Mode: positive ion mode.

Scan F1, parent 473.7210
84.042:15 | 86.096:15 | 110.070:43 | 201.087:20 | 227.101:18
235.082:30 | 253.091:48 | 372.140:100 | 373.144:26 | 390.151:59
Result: Fragments with one fitting formula: 86.096 C5H12N+. Often a marker: 86.096 (leucine or isoleucine immonium); isomers are possible. No confident formula. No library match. Observed at 133 s.

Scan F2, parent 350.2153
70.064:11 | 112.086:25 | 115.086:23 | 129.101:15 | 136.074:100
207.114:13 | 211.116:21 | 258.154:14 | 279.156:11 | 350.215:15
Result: Fragments with one fitting formula: 115.086 C5H11N2O+, 70.064 C4H8N+. No confident formula. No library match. Observed at 138 s.

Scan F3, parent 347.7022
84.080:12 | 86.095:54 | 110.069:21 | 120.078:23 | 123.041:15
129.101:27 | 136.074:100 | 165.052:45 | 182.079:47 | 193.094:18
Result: Fragments with one fitting formula: 86.095 C5H12N+, 84.080 C5H10N+. Often a marker: 86.095 (leucine or isoleucine immonium); isomers are possible. No confident formula. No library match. Observed at 150 s.

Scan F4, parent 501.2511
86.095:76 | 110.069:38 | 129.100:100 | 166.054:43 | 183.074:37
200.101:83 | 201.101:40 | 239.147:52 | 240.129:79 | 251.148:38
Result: Fragments with one fitting formula: 86.095 C5H12N+. Often a marker: 86.095 (leucine or isoleucine immonium); isomers are possible. No confident formula. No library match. Observed at 158 s.

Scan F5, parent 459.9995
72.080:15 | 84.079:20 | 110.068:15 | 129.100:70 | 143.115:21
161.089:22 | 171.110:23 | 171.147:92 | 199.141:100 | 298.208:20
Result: Fragments with one fitting formula: 72.080 C4H10N+. No confident formula. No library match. Observed at 159 s.

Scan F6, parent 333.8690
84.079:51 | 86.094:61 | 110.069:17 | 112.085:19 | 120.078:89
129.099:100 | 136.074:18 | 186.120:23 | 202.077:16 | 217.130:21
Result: Fragments with one fitting formula: 84.079 C5H10N+. Often a marker: 84.079 (lysine or pipecolate immonium); isomers are possible. No confident formula. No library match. Observed at 160 s.

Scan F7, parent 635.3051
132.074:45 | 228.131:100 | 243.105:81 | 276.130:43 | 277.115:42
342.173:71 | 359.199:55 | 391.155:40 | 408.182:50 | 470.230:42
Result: No confident formula. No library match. Observed at 160 s.

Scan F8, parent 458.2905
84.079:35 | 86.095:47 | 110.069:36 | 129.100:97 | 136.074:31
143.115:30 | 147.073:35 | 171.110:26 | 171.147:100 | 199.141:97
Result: Fragments with one fitting formula: 86.095 C5H12N+, 84.079 C5H10N+. Often a marker: 86.095 (leucine or isoleucine immonium), 84.079 (lysine or pipecolate immonium); isomers are possible. No confident formula. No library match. Observed at 160 s.

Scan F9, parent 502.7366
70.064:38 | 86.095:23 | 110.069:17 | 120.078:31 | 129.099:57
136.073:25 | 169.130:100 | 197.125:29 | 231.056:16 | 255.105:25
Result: Fragments with one fitting formula: 86.095 C5H12N+, 70.064 C4H8N+. Often a marker: 86.095 (leucine or isoleucine immonium), 70.064 (proline immonium); isomers are possible. No confident formula. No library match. Observed at 164 s.

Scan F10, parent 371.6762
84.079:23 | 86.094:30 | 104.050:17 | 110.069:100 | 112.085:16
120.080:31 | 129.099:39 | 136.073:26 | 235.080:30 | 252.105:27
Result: Fragments with one fitting formula: 104.050 C7H6N+, 86.094 C5H12N+, 84.079 C5H10N+. Often a marker: 86.094 (leucine or isoleucine immonium), 84.079 (lysine or pipecolate immonium); isomers are possible. No confident formula. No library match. Observed at 166 s.

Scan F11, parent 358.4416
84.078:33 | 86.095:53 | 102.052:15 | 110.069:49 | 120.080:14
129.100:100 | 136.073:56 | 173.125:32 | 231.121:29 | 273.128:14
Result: Fragments with one fitting formula: 86.095 C5H12N+. Often a marker: 86.095 (leucine or isoleucine immonium); isomers are possible. No confident formula. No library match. Observed at 167 s.

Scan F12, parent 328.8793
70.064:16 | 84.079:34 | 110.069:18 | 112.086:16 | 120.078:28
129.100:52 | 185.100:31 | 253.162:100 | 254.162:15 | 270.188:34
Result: Fragments with one fitting formula: 84.079 C5H10N+, 70.064 C4H8N+. Often a marker: 84.079 (lysine or pipecolate immonium), 70.064 (proline immonium); isomers are possible. No confident formula. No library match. Observed at 169 s.

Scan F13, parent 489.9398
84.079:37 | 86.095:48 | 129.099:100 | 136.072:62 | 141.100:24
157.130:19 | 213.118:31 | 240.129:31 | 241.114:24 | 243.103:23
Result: Fragments with one fitting formula: 86.095 C5H12N+. Often a marker: 86.095 (leucine or isoleucine immonium); isomers are possible. No confident formula. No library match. Observed at 170 s.

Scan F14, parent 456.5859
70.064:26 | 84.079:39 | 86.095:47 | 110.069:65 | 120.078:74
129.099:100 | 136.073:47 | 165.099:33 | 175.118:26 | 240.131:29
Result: Fragments with one fitting formula: 86.095 C5H12N+, 84.079 C5H10N+, 70.064 C4H8N+. Often a marker: 86.095 (leucine or isoleucine immonium), 84.079 (lysine or pipecolate immonium), 70.064 (proline immonium); isomers are possible. No confident formula. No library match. Observed at 170 s.

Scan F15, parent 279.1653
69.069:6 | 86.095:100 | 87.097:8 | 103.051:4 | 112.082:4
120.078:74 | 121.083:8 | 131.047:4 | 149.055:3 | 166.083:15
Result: Fragments with one fitting formula: 86.095 C5H12N+, 69.069 C5H9+. Often a marker: 86.095 (leucine or isoleucine immonium); isomers are possible. No confident formula. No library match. Observed at 174 s.

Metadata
Sample origin: Mus musculus
Mass spectrometer: impact
Study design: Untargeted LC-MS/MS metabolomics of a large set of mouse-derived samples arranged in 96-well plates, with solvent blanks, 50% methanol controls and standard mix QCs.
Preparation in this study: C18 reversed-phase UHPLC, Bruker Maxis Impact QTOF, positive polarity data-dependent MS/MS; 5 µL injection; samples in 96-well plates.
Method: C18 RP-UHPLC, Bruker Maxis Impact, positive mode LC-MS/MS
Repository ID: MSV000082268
